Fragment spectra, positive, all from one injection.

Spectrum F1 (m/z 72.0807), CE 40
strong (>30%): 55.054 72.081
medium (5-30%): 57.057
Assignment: Ion formula probably C4H10N+. Estimated probability 0.87. Retention time: 19.6 min.

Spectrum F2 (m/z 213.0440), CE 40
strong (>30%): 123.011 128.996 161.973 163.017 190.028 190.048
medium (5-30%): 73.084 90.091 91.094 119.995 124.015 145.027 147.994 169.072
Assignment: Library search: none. No confident formula. The spectrum may be mixed. Retention time: 19.4 min.

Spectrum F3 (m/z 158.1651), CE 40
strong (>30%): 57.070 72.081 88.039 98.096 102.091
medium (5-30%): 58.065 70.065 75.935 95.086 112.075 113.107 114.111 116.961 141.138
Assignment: Ion C8H20N3+, likely [M+H]+ of C8H19N3; structure open. Estimated probability 0.91. The spectrum may be mixed. Retention time: 19.4 min.

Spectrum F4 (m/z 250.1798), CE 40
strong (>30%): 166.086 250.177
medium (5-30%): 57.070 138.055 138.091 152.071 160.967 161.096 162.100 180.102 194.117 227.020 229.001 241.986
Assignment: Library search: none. No confident formula. Losses from the precursor: C4H8 to 194.117. Low-mass fragments fit 152.071 C8H10NO2+, 138.091 C8H12NO+, 138.055 C7H8NO2+. Retention time: 19.4 min.

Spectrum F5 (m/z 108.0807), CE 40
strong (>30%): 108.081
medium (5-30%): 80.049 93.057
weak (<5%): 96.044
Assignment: Ion C7H10N+, likely [M+H]+ of C7H9N; structure open. Estimated probability 0.87. Retention time: 19.5 min.
Candidates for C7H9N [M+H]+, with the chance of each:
- 3-ethylpyridine, CCc1cccnc1 22%
- 2-ethylpyridine, CCc1ccccn1 10%
- 4-Methylaniline, Cc1ccc(N)cc1 5%
- 4-ethylpyridine, CCc1ccncc1 4%
- o-Toluidine, Cc1ccccc1N 3%
- not listed 56%

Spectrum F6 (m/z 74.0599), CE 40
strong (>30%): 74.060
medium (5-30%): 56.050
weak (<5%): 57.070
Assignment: Ion C3H8NO+, likely [M+H]+ of C3H7NO; structure open. Estimated probability 0.88. The spectrum may be mixed. Retention time: 19.4 min.
Candidates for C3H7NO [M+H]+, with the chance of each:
- Aminoacetone, CC(=O)CN 31%
- not listed 69%

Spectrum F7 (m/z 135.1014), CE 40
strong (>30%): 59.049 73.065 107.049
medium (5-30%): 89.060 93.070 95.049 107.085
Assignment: Tentatively 2-(2-Ethoxyethoxy)ethanol, CCOCCOCCO or a related isomer (C6H14O3, [M+H]+). Estimated probability 0.52. Retention time: 19.4 min.
Candidates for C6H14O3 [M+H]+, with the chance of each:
- 2-(2-Ethoxyethoxy)ethanol, CCOCCOCCO 43%
- not listed 57%

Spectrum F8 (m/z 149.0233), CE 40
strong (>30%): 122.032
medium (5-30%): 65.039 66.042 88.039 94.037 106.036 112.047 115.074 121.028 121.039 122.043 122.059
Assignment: Ion formula probably C8H5O3+. Some main peaks are unassigned, so the spectrum may be mixed. Retention time: 19.3 min.

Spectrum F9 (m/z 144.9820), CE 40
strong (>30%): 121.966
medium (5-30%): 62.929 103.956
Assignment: Reads as inorganic or metal-containing ion. Estimated probability 0.80. Retention time: 19.5 min.

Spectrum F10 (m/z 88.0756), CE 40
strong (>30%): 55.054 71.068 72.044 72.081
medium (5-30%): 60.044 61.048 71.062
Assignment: Ion formula C4H10NO+; adduct and structure open. Possibly formed in the source. Retention time: 19.5 min.

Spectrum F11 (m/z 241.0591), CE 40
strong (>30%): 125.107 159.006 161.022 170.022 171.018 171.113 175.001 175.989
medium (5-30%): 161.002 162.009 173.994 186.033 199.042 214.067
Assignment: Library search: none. No confident formula. The spectrum may be mixed. Retention time: 19.6 min.

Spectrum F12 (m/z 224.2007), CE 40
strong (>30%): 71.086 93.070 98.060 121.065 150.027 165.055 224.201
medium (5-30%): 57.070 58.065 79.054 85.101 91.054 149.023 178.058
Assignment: Ion C14H26NO+, likely [M+H]+ of C14H25NO; structure open. Estimated probability 0.74. The spectrum may be mixed. Retention time: 19.3 min.

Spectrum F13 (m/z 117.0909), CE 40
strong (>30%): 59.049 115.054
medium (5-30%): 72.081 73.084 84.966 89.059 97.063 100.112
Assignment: Ion formula C6H13O2+; adduct and structure open. Retention time: 19.4 min.

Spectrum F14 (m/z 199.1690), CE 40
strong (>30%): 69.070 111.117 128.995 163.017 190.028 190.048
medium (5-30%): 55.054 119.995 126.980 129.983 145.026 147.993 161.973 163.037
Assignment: Ion formula C12H23O2+; adduct and structure open. Possibly formed in the source. Some main peaks are unassigned, so the spectrum may be mixed. The spectrum may be mixed. Retention time: 19.5 min.

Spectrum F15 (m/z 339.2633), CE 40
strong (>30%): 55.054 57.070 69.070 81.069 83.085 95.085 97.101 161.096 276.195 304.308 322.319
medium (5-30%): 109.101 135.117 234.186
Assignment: Ion formula probably C19H35N2O3+. A better scan would help confirm this. Estimated probability 0.71. The spectrum may be mixed. Retention time: 19.4 min.

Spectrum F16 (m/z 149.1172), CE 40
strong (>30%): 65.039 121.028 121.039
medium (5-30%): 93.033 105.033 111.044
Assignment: Ion formula probably C7H17O3+. The spectrum may be mixed. Retention time: 19.5 min.

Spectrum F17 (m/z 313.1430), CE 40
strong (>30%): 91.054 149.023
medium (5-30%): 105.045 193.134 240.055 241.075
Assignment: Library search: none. No confident formula. Low-mass fragments fit 105.045 C6H5N2+, 91.054 C7H7+. Possible markers: 91.054 (benzyl or tropylium). Retention time: 19.4 min.

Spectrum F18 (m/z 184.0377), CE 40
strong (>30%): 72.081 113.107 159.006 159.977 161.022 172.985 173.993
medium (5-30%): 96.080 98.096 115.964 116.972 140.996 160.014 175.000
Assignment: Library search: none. No confident formula. Low-mass fragments fit 72.081 C4H10N+. The spectrum may be mixed. Retention time: 19.5 min.

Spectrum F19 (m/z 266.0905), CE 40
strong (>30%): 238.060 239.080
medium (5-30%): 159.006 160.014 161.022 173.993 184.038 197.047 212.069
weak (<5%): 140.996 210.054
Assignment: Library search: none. No confident formula. Losses from the precursor: HCN to 239.080, C2H4 to 238.060. Retention time: 19.5 min.

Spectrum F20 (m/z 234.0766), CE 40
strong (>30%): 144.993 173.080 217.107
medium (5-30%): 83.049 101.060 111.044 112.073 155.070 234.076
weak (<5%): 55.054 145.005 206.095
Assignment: Ion formula probably C7H17NNaO4S+. The spectrum may be mixed. Retention time: 19.5 min.

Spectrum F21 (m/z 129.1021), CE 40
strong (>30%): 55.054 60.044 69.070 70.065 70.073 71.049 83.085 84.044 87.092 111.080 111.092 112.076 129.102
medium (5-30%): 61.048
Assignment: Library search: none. Ranked ion formulas (unconfirmed): C6H13N2O+ 0.94. Top candidate: [M+H]+ of C6H12N2O. Losses from the precursor: NH3 to 112.076, H2O to 111.092, C2H2O to 87.092, C2H7N to 84.044. Low-mass fragments fit 87.092 C4H11N2+, 70.065 C4H8N+, 69.070 C5H9+. Possible markers: 70.065 (proline immonium). The spectrum may be mixed. Retention time: 19.4 min.

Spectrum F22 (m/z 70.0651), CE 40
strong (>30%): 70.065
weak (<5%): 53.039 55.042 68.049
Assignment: Ion formula C4H8N+; adduct and structure open. Retention time: 19.5 min.

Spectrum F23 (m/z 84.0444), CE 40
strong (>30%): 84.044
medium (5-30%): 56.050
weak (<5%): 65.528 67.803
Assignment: Ion formula C4H6NO+; adduct and structure open. Possibly formed in the source. Estimated probability 0.97. Retention time: 19.5 min.

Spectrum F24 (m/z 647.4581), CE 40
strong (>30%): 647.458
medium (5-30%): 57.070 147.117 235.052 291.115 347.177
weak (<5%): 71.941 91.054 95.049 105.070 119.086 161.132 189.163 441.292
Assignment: [M+H]+ of C42H63O3P; best candidate, uncertain: Irgafos 168, CC(C)(C)c1ccc(OP(Oc2ccc(C(C)(C)C)cc2C(C)(C)C)Oc2ccc(C(C)(C)C)cc2C(C)(C)C)c(C(C)(C)C)c1. Estimated probability 0.51. Retention time: 19.3 min.
Candidates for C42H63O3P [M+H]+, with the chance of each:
- Irgafos 168, CC(C)(C)c1ccc(OP(Oc2ccc(C(C)(C)C)cc2C(C)(C)C)Oc2ccc(C(C)(C)C)cc2C(C)(C)C)c(C(C)(C)C)c1 51%
- tris(3,5-ditert-butylphenyl) phosphite, CC(C)(C)c1cc(OP(Oc2cc(C(C)(C)C)cc(C(C)(C)C)c2)Oc2cc(C(C)(C)C)cc(C(C)(C)C)c2)cc(C(C)(C)C)c1 7%
- not listed 42%

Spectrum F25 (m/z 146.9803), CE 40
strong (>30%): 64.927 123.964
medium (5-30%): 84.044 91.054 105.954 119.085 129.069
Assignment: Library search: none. No confident formula. Retention time: 19.4 min.

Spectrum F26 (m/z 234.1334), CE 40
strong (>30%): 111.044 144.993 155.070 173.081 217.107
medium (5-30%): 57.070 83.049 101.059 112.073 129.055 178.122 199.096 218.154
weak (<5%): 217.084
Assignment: Likely Lactone G (AA-DEG), O=C1CCCCC(=O)OCCOCCO1 or a close isomer (C10H16O5, [M+NH4]+). Estimated probability 0.79. Retention time: 19.4 min.
Candidates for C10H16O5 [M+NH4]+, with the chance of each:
- Lactone G (AA-DEG), O=C1CCCCC(=O)OCCOCCO1 43%
- not listed 57%

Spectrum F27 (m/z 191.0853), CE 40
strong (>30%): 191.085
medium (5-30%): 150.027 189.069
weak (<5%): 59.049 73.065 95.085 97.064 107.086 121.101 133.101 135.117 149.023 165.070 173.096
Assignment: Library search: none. No confident formula. Low-mass fragments fit 95.085 C7H11+, 73.065 C4H9O+, 59.049 C3H7O+. Retention time: 19.3 min.

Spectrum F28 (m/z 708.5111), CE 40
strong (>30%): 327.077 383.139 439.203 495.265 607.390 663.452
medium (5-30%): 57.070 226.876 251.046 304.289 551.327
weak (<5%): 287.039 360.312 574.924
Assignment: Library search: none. Ranked ion formulas (unconfirmed): C44H71NO4P+ 0.26. Losses from the precursor: C2H7N to 663.452. Low-mass fragments fit 57.070 C4H9+. Retention time: 19.3 min.

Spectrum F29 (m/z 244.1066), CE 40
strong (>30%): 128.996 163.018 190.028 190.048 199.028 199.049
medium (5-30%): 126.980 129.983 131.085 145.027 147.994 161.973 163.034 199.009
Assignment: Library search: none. No confident formula. Losses from the precursor: C2H7N to 199.049. Low-mass fragments fit 131.085 C10H11+. The spectrum may be mixed. Retention time: 19.4 min.

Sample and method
Acquired on: Thermo Q Exactive HF-X Orbitrap
Sample metadata: run type: pooled QC; method: data-dependent MS/MS, positive mode; chromatography: HILIC; SeQuant ZIC- pHILIC (150 x 2.1mm,5um); material: Brain
Dataset: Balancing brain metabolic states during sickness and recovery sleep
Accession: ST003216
